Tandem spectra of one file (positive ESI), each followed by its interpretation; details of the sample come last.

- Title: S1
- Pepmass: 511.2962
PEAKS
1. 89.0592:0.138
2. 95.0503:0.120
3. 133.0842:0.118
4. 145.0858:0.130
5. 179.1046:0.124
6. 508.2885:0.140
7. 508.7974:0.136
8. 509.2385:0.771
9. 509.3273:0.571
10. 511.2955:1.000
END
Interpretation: Small ions: 145.0858 C7H13O3+, 89.0592 C4H9O2+. Possible markers: 89.0592 (polyethylene glycol unit). No confident formula. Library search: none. RT = 260 s

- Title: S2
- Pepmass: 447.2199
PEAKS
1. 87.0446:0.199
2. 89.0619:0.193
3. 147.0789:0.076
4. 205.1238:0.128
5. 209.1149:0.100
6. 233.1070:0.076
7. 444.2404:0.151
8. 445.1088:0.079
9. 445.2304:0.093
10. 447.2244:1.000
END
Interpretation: Small ions: 87.0446 C4H7O2+. No confident formula. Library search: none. RT = 182 s

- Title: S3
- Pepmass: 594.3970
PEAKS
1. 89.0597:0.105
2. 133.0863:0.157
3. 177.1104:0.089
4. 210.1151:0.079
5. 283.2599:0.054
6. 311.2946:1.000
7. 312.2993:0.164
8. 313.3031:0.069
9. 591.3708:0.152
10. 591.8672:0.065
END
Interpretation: Small ions: 133.0863 C6H13O3+, 89.0597 C4H9O2+. Possible markers: 133.0863 (polyethylene glycol unit). No confident formula. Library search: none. RT = 462 s

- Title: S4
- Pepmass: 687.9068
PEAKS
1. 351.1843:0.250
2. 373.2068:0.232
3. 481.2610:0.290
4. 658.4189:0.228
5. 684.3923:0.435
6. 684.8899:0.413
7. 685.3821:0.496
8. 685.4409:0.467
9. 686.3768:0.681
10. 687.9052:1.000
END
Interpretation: No confident formula. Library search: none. RT = 265 s

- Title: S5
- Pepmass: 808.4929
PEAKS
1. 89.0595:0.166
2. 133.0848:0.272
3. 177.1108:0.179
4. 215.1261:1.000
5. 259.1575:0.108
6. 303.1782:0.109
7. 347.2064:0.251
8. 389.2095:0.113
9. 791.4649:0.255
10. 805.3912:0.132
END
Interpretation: Losses from the precursor: NH3 to 791.4649. Small ions: 89.0595 C4H9O2+. Possible markers: 89.0595 (polyethylene glycol unit). No confident formula. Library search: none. RT = 225 s

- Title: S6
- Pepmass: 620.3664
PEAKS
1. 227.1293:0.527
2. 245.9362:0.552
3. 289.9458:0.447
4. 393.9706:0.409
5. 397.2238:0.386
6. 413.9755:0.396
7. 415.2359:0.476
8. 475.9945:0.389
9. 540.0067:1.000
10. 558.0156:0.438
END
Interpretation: Composition C30H54NO12+; not identified further. This scan alone may not settle the call. Much of the strong signal is not assigned to this ion. RT = 305 s

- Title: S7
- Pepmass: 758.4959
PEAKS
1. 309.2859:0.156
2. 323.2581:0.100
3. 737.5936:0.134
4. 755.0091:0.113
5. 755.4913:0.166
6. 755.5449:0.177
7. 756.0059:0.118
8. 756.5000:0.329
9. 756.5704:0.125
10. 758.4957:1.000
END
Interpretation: Ion formula probably C40H73NO10P+. RT = 541 s

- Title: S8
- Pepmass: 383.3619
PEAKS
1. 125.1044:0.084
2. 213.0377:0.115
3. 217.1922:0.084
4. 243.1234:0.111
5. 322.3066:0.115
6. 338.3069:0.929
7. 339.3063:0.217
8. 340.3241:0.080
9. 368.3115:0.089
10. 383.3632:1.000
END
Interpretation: Ion formula probably C23H47N2O2+. This scan alone may not settle the call. RT = 302 s

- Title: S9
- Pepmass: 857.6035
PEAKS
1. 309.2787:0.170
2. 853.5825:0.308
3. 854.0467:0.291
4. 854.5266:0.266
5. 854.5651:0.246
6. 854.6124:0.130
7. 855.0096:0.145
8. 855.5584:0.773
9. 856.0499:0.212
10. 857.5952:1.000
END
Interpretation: No confident formula. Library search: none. RT = 513 s

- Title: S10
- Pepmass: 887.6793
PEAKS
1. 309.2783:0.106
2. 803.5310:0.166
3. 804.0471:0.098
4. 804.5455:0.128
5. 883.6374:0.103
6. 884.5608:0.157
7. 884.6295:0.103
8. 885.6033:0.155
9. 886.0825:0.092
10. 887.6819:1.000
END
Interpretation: Ion formula probably C48H96NaO12+. Another ion of the same compound would help confirm this. RT = 529 s

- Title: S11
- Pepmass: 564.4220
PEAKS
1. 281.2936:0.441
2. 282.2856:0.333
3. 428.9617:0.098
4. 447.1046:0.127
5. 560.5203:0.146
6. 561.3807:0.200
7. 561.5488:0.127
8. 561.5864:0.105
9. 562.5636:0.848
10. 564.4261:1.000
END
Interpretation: No confident formula. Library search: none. RT = 629 s

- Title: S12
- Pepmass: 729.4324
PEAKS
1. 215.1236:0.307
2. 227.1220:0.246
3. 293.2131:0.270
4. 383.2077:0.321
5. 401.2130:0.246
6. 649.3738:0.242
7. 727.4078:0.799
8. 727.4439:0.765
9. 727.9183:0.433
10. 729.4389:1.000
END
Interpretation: No confident formula. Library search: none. RT = 333 s

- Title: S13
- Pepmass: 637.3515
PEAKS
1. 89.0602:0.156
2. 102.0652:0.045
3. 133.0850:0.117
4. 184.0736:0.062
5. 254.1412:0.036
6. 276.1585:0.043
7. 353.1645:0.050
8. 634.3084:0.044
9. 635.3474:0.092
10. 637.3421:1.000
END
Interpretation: Small ions: 89.0602 C4H9O2+. Possible markers: 89.0602 (polyethylene glycol unit). No confident formula. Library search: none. RT = 212 s
